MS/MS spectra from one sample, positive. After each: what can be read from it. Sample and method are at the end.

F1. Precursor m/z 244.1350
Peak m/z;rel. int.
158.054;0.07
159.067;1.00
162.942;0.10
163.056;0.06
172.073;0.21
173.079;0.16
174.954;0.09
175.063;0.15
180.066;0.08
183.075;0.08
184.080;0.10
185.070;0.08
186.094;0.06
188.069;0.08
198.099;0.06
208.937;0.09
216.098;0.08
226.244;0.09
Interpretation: Ion formula probably C15H18NO2+. Estimated probability 0.57. Elutes at 205 s.
Ranked candidates for C15H17NO2 [M+H]+: 2-(5-oxohexyl)-1H-quinolin-4-one, CC(=O)CCCCc1cc(=O)c2ccccc2[nH]1: 0.14; other: 0.86
Peak formulas, by exact mass: 188.069 = C11H10NO2+ (loss of C4H8); 163.056 = C13H7+ (loss of C2H11NO2)

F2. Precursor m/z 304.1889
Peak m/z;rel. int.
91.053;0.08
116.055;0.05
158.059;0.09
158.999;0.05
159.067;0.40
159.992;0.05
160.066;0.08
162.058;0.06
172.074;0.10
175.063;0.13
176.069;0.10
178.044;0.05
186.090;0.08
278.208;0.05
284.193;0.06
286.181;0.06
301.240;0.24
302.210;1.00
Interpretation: Ion formula C18H26NO3+; adduct and structure open. Much of the strong signal is not assigned to this ion. Elutes at 287 s.

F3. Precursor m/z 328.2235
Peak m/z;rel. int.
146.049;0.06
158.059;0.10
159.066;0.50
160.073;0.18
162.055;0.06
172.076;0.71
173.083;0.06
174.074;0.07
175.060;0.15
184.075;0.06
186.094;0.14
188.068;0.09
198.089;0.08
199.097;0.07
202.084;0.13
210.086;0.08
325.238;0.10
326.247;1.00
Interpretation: C21H30NO2+; most likely C21H29NO2 as [M+H]+. No structure assigned. Elutes at 299 s.

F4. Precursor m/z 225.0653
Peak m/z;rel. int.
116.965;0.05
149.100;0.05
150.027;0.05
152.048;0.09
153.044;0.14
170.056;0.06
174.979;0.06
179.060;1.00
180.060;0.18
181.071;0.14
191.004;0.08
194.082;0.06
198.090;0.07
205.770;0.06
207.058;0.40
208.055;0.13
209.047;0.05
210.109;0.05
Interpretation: [M+H]+ of C13H8N2O2, probably phenazine-1-carboxylic acid, O=C(O)c1cccc2nc3ccccc3nc12. Likely class: Diazanaphthalenes. A better scan would help confirm this. Estimated probability 0.85. Elutes at 181 s.
Ranked candidates for C13H8N2O2 [M+H]+: phenazine-1-carboxylic acid, O=C(O)c1cccc2nc3ccccc3nc12: 0.85; other: 0.15
Peak formulas, by exact mass: 207.058 = C13H7N2O+ (loss of H2O); 179.060 = C12H7N2+ (loss of CH2O2); 152.048 = C11H6N+ (loss of C2H3NO2)

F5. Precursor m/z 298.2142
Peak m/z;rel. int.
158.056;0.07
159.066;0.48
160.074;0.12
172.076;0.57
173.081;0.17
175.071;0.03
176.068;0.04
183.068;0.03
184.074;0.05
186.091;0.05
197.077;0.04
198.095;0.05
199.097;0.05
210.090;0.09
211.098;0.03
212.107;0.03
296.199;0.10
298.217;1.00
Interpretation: Tentatively CCCCCCCCC=CCc1cc(=O)c2ccccc2[nH]1 or a related isomer (C20H27NO, [M+H]+). Likely class: Quinolines and derivatives. Estimated probability 0.50. Elutes at 263 s.
Ranked candidates for C20H27NO [M+H]+: CCCCCCCCC=CCc1cc(=O)c2ccccc2[nH]1: 0.50; 2-[(E)-dec-1-enyl]-1-methylquinolin-4-one, CCCCCCCCC=Cc1cc(=O)c2ccccc2n1C: 0.06; 2-octyl-1-prop-1-enylquinolin-4-one, CC=Cn1c(CCCCCCCC)cc(=O)c2ccccc21: 0.04; other: 0.40
Peak formulas, by exact mass: 298.217 = precursor; 212.107 = C14H14NO+ (loss of C6H14); 186.091 = C12H12NO+; 184.074 = C12H10NO+; 172.076 = C11H10NO+; 160.074 = C10H10NO+

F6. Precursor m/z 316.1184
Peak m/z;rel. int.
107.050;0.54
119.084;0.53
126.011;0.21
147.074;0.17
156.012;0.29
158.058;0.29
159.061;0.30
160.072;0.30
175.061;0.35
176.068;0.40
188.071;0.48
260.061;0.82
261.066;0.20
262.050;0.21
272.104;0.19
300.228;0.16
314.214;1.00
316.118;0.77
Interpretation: Ion formula probably C17H19ClN3O+. Much of the strong signal is not assigned to this ion. Elutes at 419 s.

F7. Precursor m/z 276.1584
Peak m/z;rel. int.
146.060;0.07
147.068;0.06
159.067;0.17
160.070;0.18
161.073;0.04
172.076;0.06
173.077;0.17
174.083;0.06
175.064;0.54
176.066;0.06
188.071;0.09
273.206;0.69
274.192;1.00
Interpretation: Ion formula probably C16H22NO3+. Much of the strong signal is not assigned to this ion. Elutes at 268 s.

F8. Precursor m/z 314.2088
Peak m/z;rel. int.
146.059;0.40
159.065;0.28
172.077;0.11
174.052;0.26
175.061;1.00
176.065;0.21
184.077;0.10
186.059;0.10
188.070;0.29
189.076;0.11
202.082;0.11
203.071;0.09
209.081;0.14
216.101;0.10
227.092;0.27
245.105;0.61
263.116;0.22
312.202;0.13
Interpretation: Likely magnesium adduct ion: MgC16H33NOCl+. Estimated probability 0.64. Elutes at 307 s.

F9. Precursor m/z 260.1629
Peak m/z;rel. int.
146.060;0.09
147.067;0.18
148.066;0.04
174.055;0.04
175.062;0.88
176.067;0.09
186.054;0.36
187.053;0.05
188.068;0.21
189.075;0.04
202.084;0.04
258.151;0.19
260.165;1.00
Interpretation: C16H22NO2+; most likely C16H21NO2 as [M+H]+. No structure assigned. Estimated probability 0.78. Elutes at 259 s.
Ranked candidates for C16H21NO2 [M+H]+: 2-heptyl-3-hydroxy-4(1H)-Quinolone, CCCCCCCc1nc2ccccc2c(O)c1O: 0.39; other: 0.61
Peak formulas, by exact mass: 260.165 = precursor; 202.084 = C12H12NO2+ (loss of C4H10); 174.055 = C10H8NO2+ (loss of C6H14); 146.060 = C9H8NO+

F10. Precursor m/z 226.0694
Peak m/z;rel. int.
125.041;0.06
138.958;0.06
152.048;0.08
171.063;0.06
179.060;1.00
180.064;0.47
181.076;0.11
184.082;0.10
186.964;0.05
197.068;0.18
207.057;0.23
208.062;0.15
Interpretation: Likely calcium adduct ion: CaC6H18O6+. Estimated probability 0.83. Elutes at 213 s.

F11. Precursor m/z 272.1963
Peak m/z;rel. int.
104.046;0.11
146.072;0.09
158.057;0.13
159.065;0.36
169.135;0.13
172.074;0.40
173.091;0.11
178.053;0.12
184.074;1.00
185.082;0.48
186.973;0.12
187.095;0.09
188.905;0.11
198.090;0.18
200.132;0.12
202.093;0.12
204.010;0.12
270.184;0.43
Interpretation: Likely magnesium adduct ion: MgC13H27N3Na+. A better scan would help confirm this. Estimated probability 0.69. Elutes at 203 s.

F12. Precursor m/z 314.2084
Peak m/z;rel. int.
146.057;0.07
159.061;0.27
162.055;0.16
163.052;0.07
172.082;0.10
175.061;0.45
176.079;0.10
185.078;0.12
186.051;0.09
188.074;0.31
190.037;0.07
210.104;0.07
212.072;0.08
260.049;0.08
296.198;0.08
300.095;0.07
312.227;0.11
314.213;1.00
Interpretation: Ion formula probably C20H28NO2+. Elutes at 422 s.

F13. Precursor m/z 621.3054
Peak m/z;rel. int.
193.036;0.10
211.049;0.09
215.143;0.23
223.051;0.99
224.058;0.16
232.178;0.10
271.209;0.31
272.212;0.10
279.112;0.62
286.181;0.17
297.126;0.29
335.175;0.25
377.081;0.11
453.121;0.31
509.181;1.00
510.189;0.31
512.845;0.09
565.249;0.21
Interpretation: Tentatively CC(C)(C)c1ccc(OP2OCC3(CO2)COP(=O)(Oc2ccc(C(C)(C)C)cc2C(C)(C)C)OC3)c(C(C)(C)C)c1 or a related isomer (C33H50O7P2, [M+H]+). Estimated probability 0.50. Elutes at 429 s.
Ranked candidates for C33H50O7P2 [M+H]+: CC(C)(C)c1ccc(OP2OCC3(CO2)COP(=O)(Oc2ccc(C(C)(C)C)cc2C(C)(C)C)OC3)c(C(C)(C)C)c1: 0.13; other: 0.87
Peak formulas, by exact mass: 565.249 = C29H43O7P2+ (loss of C4H8); 509.181 = C25H35O7P2+; 453.121 = C21H27O7P2+; 215.143 = C15H19O+; 211.049 = C10H12O3P+

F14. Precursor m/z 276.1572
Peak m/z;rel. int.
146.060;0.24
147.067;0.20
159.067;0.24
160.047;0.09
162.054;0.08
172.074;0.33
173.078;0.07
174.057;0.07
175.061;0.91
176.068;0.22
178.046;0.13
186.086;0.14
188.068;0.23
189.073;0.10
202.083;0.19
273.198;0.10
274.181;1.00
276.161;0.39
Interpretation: C16H22NO3+; most likely C16H21NO3 as [M+H]+. No structure assigned. Estimated probability 0.77. Elutes at 244 s.
Peak formulas, by exact mass: 276.161 = precursor; 176.068 = C10H10NO2+; 174.057 = C10H8NO2+; 172.074 = C11H10NO+; 162.054 = C9H8NO2+; 146.060 = C9H8NO+

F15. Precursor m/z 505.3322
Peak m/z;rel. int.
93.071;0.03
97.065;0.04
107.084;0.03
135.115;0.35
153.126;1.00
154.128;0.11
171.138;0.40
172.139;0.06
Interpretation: Likely Rha-C10-C10, CCCCCCCC(CC(=O)O)OC(=O)CC(CCCCCCC)OC1OC(C)C(O)C(O)C1O or a close isomer (C26H48O9, [M+H]+). Estimated probability 0.78. Elutes at 308 s.
Ranked candidates for C26H48O9 [M+H]+: Rha-C10-C10, CCCCCCCC(CC(=O)O)OC(=O)CC(CCCCCCC)OC1OC(C)C(O)C(O)C1O: 0.78; other: 0.22
Peak formulas, by exact mass: 171.138 = C10H19O2+; 153.126 = C10H17O+

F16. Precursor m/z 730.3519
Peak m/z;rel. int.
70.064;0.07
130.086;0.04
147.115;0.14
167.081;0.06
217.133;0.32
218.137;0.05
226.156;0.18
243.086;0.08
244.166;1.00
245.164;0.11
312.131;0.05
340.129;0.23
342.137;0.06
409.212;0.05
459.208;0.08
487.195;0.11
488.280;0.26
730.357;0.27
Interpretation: C35H52N7O8S+; most likely C35H51N7O8S as [M+H]+. No structure assigned. Likely class: Carboxylic acids and derivatives. Estimated probability 0.82. Elutes at 155 s.
Peak formulas, by exact mass: 730.357 = precursor; 244.166 = C11H22N3O3+; 226.156 = C11H20N3O2+; 217.133 = C13H17N2O+; 167.081 = C8H11N2O2+; 147.115 = C11H15+; 130.086 = C6H12NO2+; 70.064 = C4H8N+

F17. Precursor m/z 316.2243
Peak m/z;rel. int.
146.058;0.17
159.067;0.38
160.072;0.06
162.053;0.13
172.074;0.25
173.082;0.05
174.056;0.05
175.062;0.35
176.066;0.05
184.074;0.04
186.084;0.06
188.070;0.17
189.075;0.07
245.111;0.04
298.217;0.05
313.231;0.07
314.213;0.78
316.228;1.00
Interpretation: C20H30NO2+; most likely C20H29NO2 as [M+H]+. No structure assigned. Likely class: Quinolines and derivatives. Estimated probability 0.96. Elutes at 297 s.
Ranked candidates for C20H29NO2 [M+H]+: 1-hydroxy-2-undecylquinolin-4-one, CCCCCCCCCCCc1cc(=O)c2ccccc2n1O: 0.50; 3-hydroxy-2-undecyl-1H-quinolin-4-one, CCCCCCCCCCCc1[nH]c2ccccc2c(=O)c1O: 0.07; 2-decyl-1-hydroxy-3-methylquinolin-4-one, CCCCCCCCCCc1c(C)c(=O)c2ccccc2n1O: 0.04; other: 0.39
Peak formulas, by exact mass: 316.228 = precursor; 298.217 = C20H28NO+ (loss of H2O); 188.070 = C11H10NO2+; 174.056 = C10H8NO2+; 172.074 = C11H10NO+; 162.053 = C9H8NO2+

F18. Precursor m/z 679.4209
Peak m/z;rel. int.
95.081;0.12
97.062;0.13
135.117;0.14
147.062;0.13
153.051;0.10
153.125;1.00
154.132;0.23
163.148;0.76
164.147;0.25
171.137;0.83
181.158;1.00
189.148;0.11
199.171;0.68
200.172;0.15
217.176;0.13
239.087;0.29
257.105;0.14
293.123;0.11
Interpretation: Tentatively CCCCCCCCCC(CC(=O)OC(CCCCCCC)CC(=O)O)OC1OC(C)C(O)C(O)C1OC1OC(C)C(O)C(O)C1O or a related isomer (C34H62O13, [M+H]+). Estimated probability 0.52. Elutes at 324 s.
Ranked candidates for C34H62O13 [M+H]+: CCCCCCCCCC(CC(=O)OC(CCCCCCC)CC(=O)O)OC1OC(C)C(O)C(O)C1OC1OC(C)C(O)C(O)C1O: 0.18; CCCCCCCCCC(CC(=O)O)OC(=O)CC(CCCCCCC)OC1OC(C)C(O)C(O)C1OC1OC(C)C(O)C(O)C1O: 0.14; other: 0.68
Peak formulas, by exact mass: 293.123 = C12H21O8+; 257.105 = C12H17O6+; 239.087 = C19H11+; 199.171 = C12H23O2+; 189.148 = C10H21O3+; 181.158 = C12H21O+; 171.137 = C10H19O2+; 163.148 = C12H19+; 135.117 = C10H15+

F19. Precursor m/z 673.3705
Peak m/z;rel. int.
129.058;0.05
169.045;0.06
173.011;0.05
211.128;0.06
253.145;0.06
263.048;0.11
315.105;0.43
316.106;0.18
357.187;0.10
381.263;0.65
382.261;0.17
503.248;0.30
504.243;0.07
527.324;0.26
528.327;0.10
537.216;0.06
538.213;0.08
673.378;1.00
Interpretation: Tentatively Rha-Rha-C10-C10, CCCCCCCC(CC(=O)O)OC(=O)CC(CCCCCCC)OC1OC(C)C(O)C(O)C1OC1OC(C)C(O)C(O)C1O or a related isomer (C32H58O13, [M+Na]+). Likely class: Fatty Acyls. Estimated probability 0.63. Elutes at 295 s.
Ranked candidates for C32H58O13 [M+Na]+: Rha-Rha-C10-C10, CCCCCCCC(CC(=O)O)OC(=O)CC(CCCCCCC)OC1OC(C)C(O)C(O)C1OC1OC(C)C(O)C(O)C1O: 0.63; CCCCCCCC(CC(=O)O)OC(=O)CC(CCCCCCC)OC1OC(C)C(O)C(OC2OC(C)C(O)C(O)C2O)C1O: 0.06; CCCCCCCC(CC(=O)O)OC(=O)CC(CCCCCCC)OC1(OC2OC(C)C(O)C(O)C2O)COC(C)C(O)C1O: 0.05; CCCCCC(C)C(CC(=O)O)OC(=O)CC(OC1OC(C)C(O)C(O)C1OC1OC(C)C(O)C(O)C1O)C(C)CCCCC: 0.04; other: 0.22
Peak formulas, by exact mass: 673.378 = precursor; 253.145 = C14H21O4+; 211.128 = C10H20NaO3+; 169.045 = C6H10NaO4+

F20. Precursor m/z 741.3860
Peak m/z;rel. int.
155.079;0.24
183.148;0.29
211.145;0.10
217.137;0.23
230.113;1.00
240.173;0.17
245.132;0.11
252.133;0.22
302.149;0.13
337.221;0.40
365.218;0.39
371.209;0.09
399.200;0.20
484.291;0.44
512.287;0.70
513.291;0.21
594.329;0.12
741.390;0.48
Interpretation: Tentatively CCC(C)C(NC(=O)C1CCCN1C(=O)CNC(=O)C1CCCN1C(=O)C(N)Cc1ccccc1)C(=O)N1CCCC1C(=O)NC(CC(N)=O)C(=O)O or a related isomer (C36H52N8O9, [M+H]+). Estimated probability 0.54. Elutes at 159 s.
Ranked candidates for C36H52N8O9 [M+H]+: CCC(C)C(NC(=O)C1CCCN1C(=O)CNC(=O)C1CCCN1C(=O)C(N)Cc1ccccc1)C(=O)N1CCCC1C(=O)NC(CC(N)=O)C(=O)O: 0.54; CC(C)CC(NC(=O)C1CCCN1C(=O)CNC(=O)C1CCCN1C(=O)C(N)Cc1ccccc1)C(=O)N1CCCC1C(=O)NC(CC(N)=O)C(=O)O (in silico): 0.03; other: 0.43
Peak formulas, by exact mass: 741.390 = precursor; 252.133 = C12H18N3O3+; 211.145 = C11H19N2O2+

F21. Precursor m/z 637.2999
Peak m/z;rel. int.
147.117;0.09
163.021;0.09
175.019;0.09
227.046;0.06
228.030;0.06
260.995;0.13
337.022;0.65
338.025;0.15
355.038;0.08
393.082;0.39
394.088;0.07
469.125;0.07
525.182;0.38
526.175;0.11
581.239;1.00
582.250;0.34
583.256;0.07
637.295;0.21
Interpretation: Ion formula probably C33H51O8P2+. Estimated probability 0.58. Elutes at 378 s.
Ranked candidates for C33H50O8P2 [M+H]+: CC(C)(C)c1ccc(OP2(=O)OCC3(CO2)COP(=O)(Oc2ccc(C(C)(C)C)cc2C(C)(C)C)OC3)c(C(C)(C)C)c1: 0.47; other: 0.53
Peak formulas, by exact mass: 581.239 = C29H43O8P2+ (loss of C4H8); 525.182 = C25H35O8P2+; 393.082 = C15H23O8P2+; 227.046 = C10H12O4P+; 147.117 = C11H15+

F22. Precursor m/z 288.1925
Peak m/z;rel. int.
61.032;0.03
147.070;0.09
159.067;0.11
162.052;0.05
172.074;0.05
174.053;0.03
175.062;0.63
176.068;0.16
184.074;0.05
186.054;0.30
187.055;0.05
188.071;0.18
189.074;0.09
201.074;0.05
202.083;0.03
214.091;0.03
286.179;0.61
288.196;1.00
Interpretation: Ion formula probably C18H26NO2+. Elutes at 353 s.

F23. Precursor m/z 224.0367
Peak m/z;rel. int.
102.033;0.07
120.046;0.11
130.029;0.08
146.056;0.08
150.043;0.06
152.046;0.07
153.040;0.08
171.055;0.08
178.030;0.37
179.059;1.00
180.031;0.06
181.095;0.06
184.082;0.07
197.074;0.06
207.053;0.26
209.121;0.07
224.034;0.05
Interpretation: [M+H]+ of C10H9NO3S; best candidate, uncertain: Dihydroaeruginoic acid, O=C(O)C1CSC(c2ccccc2O)=N1. A better scan would help confirm this. Estimated probability 0.63. Elutes at 190 s.
Ranked candidates for C10H9NO3S [M+H]+: Dihydroaeruginoic acid, O=C(O)C1CSC(c2ccccc2O)=N1: 0.63; other: 0.37
Peak formulas, by exact mass: 178.030 = C9H8NOS+ (loss of CH2O2); 102.033 = C7H4N+

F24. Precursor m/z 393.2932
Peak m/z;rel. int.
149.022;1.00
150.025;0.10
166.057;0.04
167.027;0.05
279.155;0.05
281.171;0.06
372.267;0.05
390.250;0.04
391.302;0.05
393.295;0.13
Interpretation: C22H42NaO4+; most likely C22H42O4 as [M+Na]+. No structure assigned. Estimated probability 0.81. Elutes at 428 s.
Ranked candidates for C22H42O4 [M+Na]+: Dioctyl adipate, CCCCCCCCOC(=O)CCCCC(=O)OCCCCCCCC: 0.22; other: 0.78
Peak formulas, by exact mass: 393.295 = precursor; 281.171 = C14H26NaO4+; 279.155 = C14H24NaO4+

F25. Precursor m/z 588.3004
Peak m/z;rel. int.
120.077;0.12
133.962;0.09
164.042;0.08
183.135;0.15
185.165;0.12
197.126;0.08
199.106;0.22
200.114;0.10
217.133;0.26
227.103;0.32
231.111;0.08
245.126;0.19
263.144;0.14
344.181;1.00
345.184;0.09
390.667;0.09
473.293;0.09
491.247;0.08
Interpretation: C29H42N5O8+; most likely C29H41N5O8 as [M+H]+. No structure assigned. A better scan would help confirm this. Estimated probability 0.85. Elutes at 157 s.
Peak formulas, by exact mass: 491.247 = C24H35N4O7+ (loss of C5H7NO); 263.144 = C19H19O+; 227.103 = C10H15N2O4+; 217.133 = C13H17N2O+; 200.114 = C7H14N5O2+; 185.165 = C10H21N2O+; 120.077 = C3H10N3O2+

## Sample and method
Organism or sample type: Pseudomonas aeruginosa
MS platform: microTOF LC
Preparation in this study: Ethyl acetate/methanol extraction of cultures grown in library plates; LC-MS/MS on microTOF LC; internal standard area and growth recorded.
Extract: ethyl acetate/methanol
Strain: PA14
Genotype: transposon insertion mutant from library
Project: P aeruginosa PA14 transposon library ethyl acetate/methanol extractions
